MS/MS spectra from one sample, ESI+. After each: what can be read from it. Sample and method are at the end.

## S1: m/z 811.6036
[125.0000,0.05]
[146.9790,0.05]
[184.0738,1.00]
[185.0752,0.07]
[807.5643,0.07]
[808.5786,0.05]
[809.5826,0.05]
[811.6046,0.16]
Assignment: Probably PC 38:4, C46H84NO8P, as [M+H]+. The selected precursor is its M+1 isotope peak. RT = 933 s

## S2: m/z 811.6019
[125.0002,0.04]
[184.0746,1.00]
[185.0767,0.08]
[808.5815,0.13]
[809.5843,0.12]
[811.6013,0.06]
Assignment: Probably PC 38:4, C46H84NO8P, as [M+H]+. The selected precursor is its M+1 isotope peak. RT = 970 s

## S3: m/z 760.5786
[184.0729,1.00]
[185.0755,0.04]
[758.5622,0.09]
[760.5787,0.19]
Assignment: Best ion formula, uncertain: C42H83NO8P+. A better scan would help confirm this. RT = 1009 s

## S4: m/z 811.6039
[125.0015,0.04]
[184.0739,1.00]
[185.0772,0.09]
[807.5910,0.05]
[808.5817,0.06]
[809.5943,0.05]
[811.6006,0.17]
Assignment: Probably PC 38:4, C46H84NO8P, as [M+H]+. The selected precursor is its M+1 isotope peak. RT = 936 s

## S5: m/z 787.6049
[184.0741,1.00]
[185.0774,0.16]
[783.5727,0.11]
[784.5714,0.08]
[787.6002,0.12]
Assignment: Composition C44H85NO8P+; not identified further. The selected precursor is its M+1 isotope peak. RT = 960 s

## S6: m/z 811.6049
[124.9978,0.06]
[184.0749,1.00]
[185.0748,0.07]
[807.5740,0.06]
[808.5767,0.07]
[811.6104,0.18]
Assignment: Probably PC 38:4, C46H84NO8P, as [M+H]+. The selected precursor is its M+1 isotope peak. RT = 938 s

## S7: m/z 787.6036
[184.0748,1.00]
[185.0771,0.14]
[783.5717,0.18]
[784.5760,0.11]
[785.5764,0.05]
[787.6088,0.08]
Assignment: Composition C44H85NO8P+; not identified further. Likely class: Glycerophospholipids. The selected precursor is its M+1 isotope peak. RT = 988 s

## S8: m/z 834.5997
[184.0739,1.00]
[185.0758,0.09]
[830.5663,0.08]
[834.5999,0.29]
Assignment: C48H85NO8P+; most likely C48H84NO8P as [M+H]+. No structure assigned. Likely class: Glycerophospholipids. RT = 1002 s

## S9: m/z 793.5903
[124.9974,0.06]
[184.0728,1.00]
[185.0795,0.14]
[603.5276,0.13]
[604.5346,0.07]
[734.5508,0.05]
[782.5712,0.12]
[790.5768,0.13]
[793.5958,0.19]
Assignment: Best ion formula, uncertain: C46H83NO7P+. The selected precursor is its M+1 isotope peak. RT = 973 s

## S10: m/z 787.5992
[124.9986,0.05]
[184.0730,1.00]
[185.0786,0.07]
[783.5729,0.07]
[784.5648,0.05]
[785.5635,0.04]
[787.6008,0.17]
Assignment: Best ion formula, uncertain: C44H85NO8P+. The selected precursor is its M+1 isotope peak. RT = 928 s

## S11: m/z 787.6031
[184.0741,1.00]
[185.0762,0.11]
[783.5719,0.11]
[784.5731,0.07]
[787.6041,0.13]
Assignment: Composition C44H85NO8P+; not identified further. The selected precursor is its M+1 isotope peak. RT = 1002 s

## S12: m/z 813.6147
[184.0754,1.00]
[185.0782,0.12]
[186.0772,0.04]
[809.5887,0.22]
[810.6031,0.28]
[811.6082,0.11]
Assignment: C45H86N2O8P+; most likely C45H82NO8P as [M+NH4]+. No structure assigned. A better scan would help confirm this. RT = 985 s

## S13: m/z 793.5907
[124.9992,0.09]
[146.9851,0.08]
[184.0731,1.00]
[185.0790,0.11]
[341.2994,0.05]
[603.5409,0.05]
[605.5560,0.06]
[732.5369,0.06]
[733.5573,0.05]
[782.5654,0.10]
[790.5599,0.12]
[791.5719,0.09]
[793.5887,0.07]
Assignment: A weak lead: PC O-38:6, C46H82NO7P, [M+H]+. The selected precursor is its M+1 isotope peak. RT = 991 s

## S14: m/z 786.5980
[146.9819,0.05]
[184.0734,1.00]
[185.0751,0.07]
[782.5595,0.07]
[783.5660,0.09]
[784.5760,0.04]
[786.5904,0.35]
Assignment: Best ion formula, uncertain: C44H85NO8P+. A better scan would help confirm this. RT = 931 s

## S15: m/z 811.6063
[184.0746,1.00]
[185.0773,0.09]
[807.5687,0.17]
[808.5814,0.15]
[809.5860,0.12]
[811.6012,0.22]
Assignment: Probably PC 38:4, C46H84NO8P, as [M+H]+. The selected precursor is its M+1 isotope peak. RT = 963 s

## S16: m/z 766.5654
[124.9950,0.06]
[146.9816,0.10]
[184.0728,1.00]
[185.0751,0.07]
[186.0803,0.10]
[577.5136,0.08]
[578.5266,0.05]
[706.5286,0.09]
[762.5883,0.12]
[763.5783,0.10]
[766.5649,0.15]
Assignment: C40H81NO10P+; most likely C40H80NO10P as [M+H]+. No structure assigned. Likely class: Glycerophospholipids. RT = 999 s.
Fragment ions: m/z 578.5266 C33H73NO4P+; m/z 766.5649 C40H81NO10P+ (precursor)

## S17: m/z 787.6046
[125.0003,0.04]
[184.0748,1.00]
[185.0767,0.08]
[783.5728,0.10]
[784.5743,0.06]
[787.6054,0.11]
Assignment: Composition C44H85NO8P+; not identified further. Likely class: Glycerophospholipids. The selected precursor is its M+1 isotope peak. RT = 1003 s

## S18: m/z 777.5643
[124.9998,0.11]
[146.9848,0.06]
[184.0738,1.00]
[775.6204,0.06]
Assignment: Best ion formula, uncertain: C45H79NO7P+. The selected precursor is its M+1 isotope peak. RT = 1004 s

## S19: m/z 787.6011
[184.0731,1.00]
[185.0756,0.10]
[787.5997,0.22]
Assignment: Best ion formula, uncertain: C44H85NO8P+. Likely class: Glycerophospholipids. The selected precursor is its M+1 isotope peak. RT = 929 s

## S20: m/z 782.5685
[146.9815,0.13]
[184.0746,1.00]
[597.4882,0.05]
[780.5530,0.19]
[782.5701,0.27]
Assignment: Best ion formula, uncertain: C44H81NO8P+. Likely class: Glycerophospholipids. RT = 1030 s

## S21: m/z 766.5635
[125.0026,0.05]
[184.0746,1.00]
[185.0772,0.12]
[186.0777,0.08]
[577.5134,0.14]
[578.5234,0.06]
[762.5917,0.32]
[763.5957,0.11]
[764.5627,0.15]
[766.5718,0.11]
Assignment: C40H81NO10P+; most likely C40H80NO10P as [M+H]+. No structure assigned. Likely class: Glycerophospholipids. A better scan would help confirm this. RT = 968 s.
Fragment ions: m/z 578.5234 C33H73NO4P+

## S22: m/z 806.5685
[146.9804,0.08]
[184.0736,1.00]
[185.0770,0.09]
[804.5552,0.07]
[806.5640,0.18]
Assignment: C46H81NO8P+; most likely C46H80NO8P as [M+H]+. No structure assigned. Likely class: Glycerophospholipids. A better scan would help confirm this. RT = 952 s

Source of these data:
Source: Homo sapiens
MS platform: maXis
Clinical group: cystic fibrosis
Extract: ethyl acetate:methanol:water 2:2:1
Material: lung tissue
Dataset: Cystic Fibrosis Human lung tissue
Keywords: cystic fibrosis, human tissue, lung
